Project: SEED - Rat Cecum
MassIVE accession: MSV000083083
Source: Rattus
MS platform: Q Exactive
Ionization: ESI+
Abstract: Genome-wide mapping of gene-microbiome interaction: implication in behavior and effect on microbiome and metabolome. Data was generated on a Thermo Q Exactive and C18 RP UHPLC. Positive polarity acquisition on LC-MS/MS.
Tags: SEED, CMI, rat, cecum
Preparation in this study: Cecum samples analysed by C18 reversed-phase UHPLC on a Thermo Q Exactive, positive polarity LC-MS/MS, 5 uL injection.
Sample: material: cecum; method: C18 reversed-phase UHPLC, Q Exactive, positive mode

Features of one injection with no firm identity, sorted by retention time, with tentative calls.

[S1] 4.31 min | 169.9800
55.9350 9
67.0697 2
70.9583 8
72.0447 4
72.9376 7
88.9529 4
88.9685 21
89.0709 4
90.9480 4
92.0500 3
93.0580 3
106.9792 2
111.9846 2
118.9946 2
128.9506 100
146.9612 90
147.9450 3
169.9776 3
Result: Reads as inorganic or metal-containing ion. Estimated probability 0.80.

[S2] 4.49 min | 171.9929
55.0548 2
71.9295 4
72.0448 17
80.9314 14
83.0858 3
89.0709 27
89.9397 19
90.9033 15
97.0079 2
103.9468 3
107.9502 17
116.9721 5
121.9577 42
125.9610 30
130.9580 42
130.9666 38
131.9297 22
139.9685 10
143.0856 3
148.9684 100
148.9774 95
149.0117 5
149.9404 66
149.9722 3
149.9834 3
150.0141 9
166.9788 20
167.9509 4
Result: Formula: undetermined. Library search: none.

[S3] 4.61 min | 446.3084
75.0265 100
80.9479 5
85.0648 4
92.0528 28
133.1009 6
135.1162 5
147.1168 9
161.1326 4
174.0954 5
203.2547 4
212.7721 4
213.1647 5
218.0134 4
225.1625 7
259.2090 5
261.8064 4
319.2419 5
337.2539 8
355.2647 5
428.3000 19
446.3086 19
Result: Ion formula probably C27H44NO2S+. Estimated probability 0.72.
Fragment ions: m/z 75.0265 C3H7S+ | m/z 92.0528 C3H10NS+ | m/z 133.1009 C10H13+ | m/z 135.1162 C10H15+ | m/z 147.1168 C11H15+ | m/z 161.1326 C12H17+ | m/z 174.0954 C8H16NOS+ | m/z 213.1647 C16H21+ | m/z 259.2090 C15H31OS+ | m/z 319.2419 C24H31+ | m/z 446.3086 precursor
Candidates, with the chance of each: CSCCNC(=O)CCC(C)C1CCC2C3C(O)C(O)C4CC(O)CCC4(C)C3CCC12C as [M+H-2H2O]+ (17%) | CSCCNC(=O)CCC(C)C1CCC2C3C(O)CC4CC(=O)CCC4(C)C3CCC12C as [M+H-H2O]+ (in silico) (6%) | not listed (77%)

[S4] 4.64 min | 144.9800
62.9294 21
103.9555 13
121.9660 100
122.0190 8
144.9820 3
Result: Reads as inorganic or metal-containing ion. This scan alone may not settle the call. Estimated probability 0.78.

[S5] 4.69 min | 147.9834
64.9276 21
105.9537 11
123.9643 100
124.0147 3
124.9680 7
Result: Reads as inorganic or metal-containing ion. Estimated probability 0.80.

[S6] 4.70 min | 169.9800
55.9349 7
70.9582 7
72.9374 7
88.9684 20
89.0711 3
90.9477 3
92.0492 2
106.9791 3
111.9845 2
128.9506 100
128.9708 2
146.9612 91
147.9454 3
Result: Reads as inorganic or metal-containing ion. Estimated probability 0.80.

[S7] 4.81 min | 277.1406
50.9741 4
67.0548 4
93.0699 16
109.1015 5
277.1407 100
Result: Ion C14H22NaO4+, likely [M+Na]+ of C14H22O4; structure open. This scan alone may not settle the call. Estimated probability 0.83.
Fragment ions: m/z 67.0548 C5H7+ | m/z 93.0699 C7H9+ | m/z 109.1015 C8H13+ | m/z 277.1407 precursor

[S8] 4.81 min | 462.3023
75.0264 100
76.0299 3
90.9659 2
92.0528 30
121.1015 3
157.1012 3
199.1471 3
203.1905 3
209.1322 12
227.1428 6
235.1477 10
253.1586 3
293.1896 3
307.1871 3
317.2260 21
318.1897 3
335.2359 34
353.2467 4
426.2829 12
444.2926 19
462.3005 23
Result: [M+H-H2O]+ of C27H45NO4S; best candidate, uncertain: CSCCNC(=O)CCC(C)C1CCC2C3C(=O)CC4CC(O)CCC4(C)C3CC(O)C12C. Estimated probability 0.58.
Fragment ions: m/z 75.0264 C3H7S+ | m/z 92.0528 C3H10NS+ | m/z 209.1322 C16H17+ | m/z 227.1428 C16H19O+ | m/z 235.1477 C18H19+ | m/z 317.2260 C24H29+ | m/z 335.2359 C24H31O+ | m/z 426.2829 C27H40NOS+ (2 H2O lost) | m/z 444.2926 C27H42NO2S+ (H2O lost) | m/z 462.3005 precursor
Candidates for C27H45NO4S [M+H-H2O]+, with the chance of each: CSCCNC(=O)CCC(C)C1CCC2C3C(=O)CC4CC(O)CCC4(C)C3CC(O)C12C (58%) | not listed (42%)

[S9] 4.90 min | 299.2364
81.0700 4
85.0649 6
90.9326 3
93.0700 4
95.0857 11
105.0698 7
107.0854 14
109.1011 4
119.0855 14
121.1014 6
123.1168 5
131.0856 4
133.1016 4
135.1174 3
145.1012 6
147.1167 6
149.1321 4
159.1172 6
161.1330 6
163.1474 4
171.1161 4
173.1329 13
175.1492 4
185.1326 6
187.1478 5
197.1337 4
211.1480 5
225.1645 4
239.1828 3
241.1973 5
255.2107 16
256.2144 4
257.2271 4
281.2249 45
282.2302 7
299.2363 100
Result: [M+H-H2O]+ of C21H32O2; best candidate, uncertain: pregnenolone, CC(=O)C1CCC2C3CC=C4CC(O)CCC4(C)C3CCC12C. Likely class: Steroids and steroid derivatives. Estimated probability 0.67.
Fragment ions: m/z 81.0700 C6H9+ | m/z 85.0649 C5H9O+ | m/z 93.0700 C7H9+ | m/z 95.0857 C7H11+ | m/z 105.0698 C8H9+ | m/z 107.0854 C8H11+ | m/z 109.1011 C8H13+ | m/z 119.0855 C9H11+ | m/z 121.1014 C9H13+ | m/z 123.1168 C9H15+ | m/z 131.0856 C10H11+ | m/z 133.1016 C10H13+ | m/z 135.1174 C10H15+ | m/z 145.1012 C11H13+ | m/z 147.1167 C11H15+ | m/z 149.1321 C11H17+ | m/z 159.1172 C12H15+ | m/z 161.1330 C12H17+ | m/z 163.1474 C12H19+ | m/z 171.1161 C13H15+ | m/z 173.1329 C13H17+ | m/z 185.1326 C14H17+ | m/z 187.1478 C14H19+ | m/z 211.1480 C16H19+ (C5H12O lost) | m/z 225.1645 C17H21+ (C4H10O lost) | m/z 255.2107 C19H27+ (C2H4O lost) | m/z 257.2271 C19H29+ (C2H2O lost) | m/z 299.2363 precursor
Candidates, with the chance of each: pregnenolone, CC(=O)C1CCC2C3CC=C4CC(O)CCC4(C)C3CCC12C as [M+H-H2O]+ (67%) | CC(=O)C1CCC2C3C=CC4=CCCCC4(C)C3CCC12C as [M+H]+ (16%) | not listed (17%)

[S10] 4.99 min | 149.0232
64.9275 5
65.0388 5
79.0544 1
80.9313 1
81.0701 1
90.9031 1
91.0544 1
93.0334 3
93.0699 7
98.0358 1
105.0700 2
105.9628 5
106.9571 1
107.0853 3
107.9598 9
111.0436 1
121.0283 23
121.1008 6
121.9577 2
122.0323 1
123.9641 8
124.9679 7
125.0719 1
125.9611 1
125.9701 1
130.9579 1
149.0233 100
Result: Ion formula C8H5O3+; adduct and structure open.

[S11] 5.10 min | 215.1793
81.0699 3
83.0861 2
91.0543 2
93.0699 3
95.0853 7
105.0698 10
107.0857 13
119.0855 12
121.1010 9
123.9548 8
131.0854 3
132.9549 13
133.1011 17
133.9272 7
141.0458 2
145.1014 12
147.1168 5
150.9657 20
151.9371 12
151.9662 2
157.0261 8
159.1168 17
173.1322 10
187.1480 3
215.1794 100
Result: Ion formula probably C16H23+. Estimated probability 0.77.
Fragment ions: m/z 81.0699 C6H9+ | m/z 83.0861 C6H11+ | m/z 91.0543 C7H7+ | m/z 93.0699 C7H9+ | m/z 95.0853 C7H11+ | m/z 105.0698 C8H9+ | m/z 107.0857 C8H11+ | m/z 119.0855 C9H11+ (C7H12 lost) | m/z 121.1010 C9H13+ (C7H10 lost) | m/z 131.0854 C10H11+ (C6H12 lost) | m/z 133.1011 C10H13+ (C6H10 lost) | m/z 145.1014 C11H13+ (C5H10 lost) | m/z 147.1168 C11H15+ (C5H8 lost) | m/z 159.1168 C12H15+ (C4H8 lost) | m/z 173.1322 C13H17+ (C3H6 lost) | m/z 187.1480 C14H19+ (C2H4 lost) | m/z 215.1794 precursor

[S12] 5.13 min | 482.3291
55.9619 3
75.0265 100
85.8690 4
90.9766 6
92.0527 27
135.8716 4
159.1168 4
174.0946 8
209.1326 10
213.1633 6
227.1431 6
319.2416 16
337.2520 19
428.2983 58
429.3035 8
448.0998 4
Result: [M+H]+ of C27H47NO4S; best candidate, uncertain: CSCCNC(=O)CCC(C)C1CCC2C3C(O)CC4CC(O)CCC4(C)C3CC(O)C12C. Likely class: Steroids and steroid derivatives. Estimated probability 0.53.
Fragment ions: m/z 75.0265 C3H7S+ | m/z 92.0527 C3H10NS+ | m/z 159.1168 C12H15+ | m/z 174.0946 C8H16NOS+ | m/z 209.1326 C16H17+ | m/z 213.1633 C16H21+ | m/z 227.1431 C16H19O+ | m/z 319.2416 C24H31+ | m/z 337.2520 C24H33O+ | m/z 428.2983 C27H42NOS+ (3 H2O lost)
Candidates for C27H47NO4S [M+H]+, with the chance of each: CSCCNC(=O)CCC(C)C1CCC2C3C(O)CC4CC(O)CCC4(C)C3CC(O)C12C (53%) | CSCCNC(=O)CCC(C)C1CCC2C3C(O)C(O)C4CC(O)CCC4(C)C3CCC12C (23%) | not listed (24%)

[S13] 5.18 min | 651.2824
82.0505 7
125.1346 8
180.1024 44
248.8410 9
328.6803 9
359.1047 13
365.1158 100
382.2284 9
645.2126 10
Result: Tentative formulas, best first: C40H40N2NaO5+ (68% of fragment height). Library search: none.

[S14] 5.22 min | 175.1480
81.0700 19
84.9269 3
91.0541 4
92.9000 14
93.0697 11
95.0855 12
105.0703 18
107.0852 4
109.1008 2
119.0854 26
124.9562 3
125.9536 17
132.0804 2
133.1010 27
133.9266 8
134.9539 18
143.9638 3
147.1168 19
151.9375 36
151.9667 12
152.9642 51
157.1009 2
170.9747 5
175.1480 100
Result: Ion formula probably C13H19+.

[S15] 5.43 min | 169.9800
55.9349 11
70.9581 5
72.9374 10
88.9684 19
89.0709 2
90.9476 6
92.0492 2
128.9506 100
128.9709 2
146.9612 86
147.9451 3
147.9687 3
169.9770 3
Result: Reads as inorganic or metal-containing ion. Estimated probability 0.80.

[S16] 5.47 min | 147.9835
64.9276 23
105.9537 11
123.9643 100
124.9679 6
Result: Reads as inorganic or metal-containing ion. Estimated probability 0.80.
